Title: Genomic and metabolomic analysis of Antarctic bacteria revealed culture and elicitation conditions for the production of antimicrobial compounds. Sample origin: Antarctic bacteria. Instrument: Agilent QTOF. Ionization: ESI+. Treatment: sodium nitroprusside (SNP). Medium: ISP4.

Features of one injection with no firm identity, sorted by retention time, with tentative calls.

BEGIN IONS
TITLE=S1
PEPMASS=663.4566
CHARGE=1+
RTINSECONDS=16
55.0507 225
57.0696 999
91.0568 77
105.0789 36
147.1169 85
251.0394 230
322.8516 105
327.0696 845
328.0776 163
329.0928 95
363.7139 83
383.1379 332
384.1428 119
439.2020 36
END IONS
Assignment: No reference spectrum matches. No formula scored well. Small ions: 147.1169 C11H15+, 57.0696 C4H9+.

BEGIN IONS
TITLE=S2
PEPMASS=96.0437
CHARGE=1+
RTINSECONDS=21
50.8006 114
50.9202 15
52.0182 999 C3H2N+ loss of C2H4O
52.9989 164
END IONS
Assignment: Ion C5H6NO+, likely [M+H]+ of C5H5NO; structure open.
Candidates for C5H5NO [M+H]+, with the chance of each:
- Pyridine-N-oxide, [O-][n+]1ccccc1 (0.11)
- other (0.89)

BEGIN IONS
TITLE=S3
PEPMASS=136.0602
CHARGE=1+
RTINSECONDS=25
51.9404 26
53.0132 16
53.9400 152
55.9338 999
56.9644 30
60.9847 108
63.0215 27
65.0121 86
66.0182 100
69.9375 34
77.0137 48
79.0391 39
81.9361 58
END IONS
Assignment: Best ion formula, uncertain: C5H6N5+. Much of the strong signal is not assigned to this ion.

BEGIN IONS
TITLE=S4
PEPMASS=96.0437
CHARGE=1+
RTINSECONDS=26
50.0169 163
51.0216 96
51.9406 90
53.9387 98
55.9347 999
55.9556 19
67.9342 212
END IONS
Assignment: Composition C5H6NO+; not identified further. A better scan would help confirm this. Much of the strong signal is not assigned to this ion.

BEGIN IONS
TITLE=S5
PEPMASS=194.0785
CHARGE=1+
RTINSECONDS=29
51.0221 999 C4H3+
52.0301 177
53.0383 207 C4H5+
54.0403 227
54.0482 195
55.0180 293 C3H3O+
55.0359 63
58.0626 247
63.0228 174 C5H3+
68.0148 101
72.9358 294
76.0132 133
77.0387 894 C6H5+
78.0376 463
79.0383 142
80.0488 673 C5H6N+
87.0260 78
90.1240 104
94.0299 61 C5H4NO+
104.0463 305
107.0418 278
108.0429 77
109.0500 66
111.8861 118
116.0417 26
117.0566 185
132.0410 129
134.0435 78
END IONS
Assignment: Best ion formula, uncertain: C10H12NO3+. A better scan would help confirm this.
Candidates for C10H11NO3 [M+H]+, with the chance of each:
- N-methyl-2,3-dihydro-1,4-benzodioxine-3-carboxamide, CNC(=O)C1COc2ccccc2O1 (0.14)
- other (0.86)

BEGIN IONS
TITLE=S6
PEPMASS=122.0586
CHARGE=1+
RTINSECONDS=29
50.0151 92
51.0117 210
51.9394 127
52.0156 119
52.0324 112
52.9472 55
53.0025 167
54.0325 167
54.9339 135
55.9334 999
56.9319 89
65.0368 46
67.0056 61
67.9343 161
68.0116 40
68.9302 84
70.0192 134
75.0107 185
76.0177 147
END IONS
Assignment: Best ion formula, uncertain: C7H8NO+. A better scan would help confirm this. Much of the strong signal is not assigned to this ion.

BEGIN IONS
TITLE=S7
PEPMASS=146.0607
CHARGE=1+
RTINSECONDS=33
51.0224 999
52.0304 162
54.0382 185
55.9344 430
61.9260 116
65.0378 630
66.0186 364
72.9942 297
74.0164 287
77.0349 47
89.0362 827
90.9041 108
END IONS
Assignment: Best ion formula, uncertain: C9H8NO+. A better scan would help confirm this. Much of the strong signal is not assigned to this ion.

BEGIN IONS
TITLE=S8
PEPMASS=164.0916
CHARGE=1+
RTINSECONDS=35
50.0145 341
51.0227 314 C4H3+
51.9417 64
53.0112 439
54.0197 142
65.0137 230 C3HN2+ loss of C4H9N3
65.0388 323
66.0198 999
66.0449 59
67.0393 88
69.0443 161 C3H5N2+ loss of C4H5N3
70.9951 242
76.0023 126
77.0410 80
79.0271 113
80.0501 171 C5H6N+ loss of C2H4N4
89.0375 162
91.0494 81
END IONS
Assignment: [M+H]+ of C7H9N5; best candidate, uncertain: 6-dimethylaminopurine, CN(C)c1ncnc2nc[nH]c12. A better scan would help confirm this.
Candidates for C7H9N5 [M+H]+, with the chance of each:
- 6-dimethylaminopurine, CN(C)c1ncnc2nc[nH]c12 (0.65)
- N,N-dimethylpurin-5-amine, CN(C)C12C=NC=NC1=NC=N2 (0.04)
- N,N-dimethylpurin-4-amine, CN(C)C12N=CN=CC1=NC=N2 (0.03)
- other (0.28)
